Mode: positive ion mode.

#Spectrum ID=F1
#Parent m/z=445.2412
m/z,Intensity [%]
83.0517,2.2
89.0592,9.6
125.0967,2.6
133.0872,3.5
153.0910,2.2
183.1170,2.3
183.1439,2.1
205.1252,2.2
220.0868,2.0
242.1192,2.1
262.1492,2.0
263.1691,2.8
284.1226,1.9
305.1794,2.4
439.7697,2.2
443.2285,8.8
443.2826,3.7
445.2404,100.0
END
Low-mass fragments fit 125.0967 C8H13O+, 89.0592 C4H9O2+. Often a marker: 89.0592 (polyethylene glycol unit); isomers are possible. No formula scored well. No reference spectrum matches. Observed at 3.8 min.
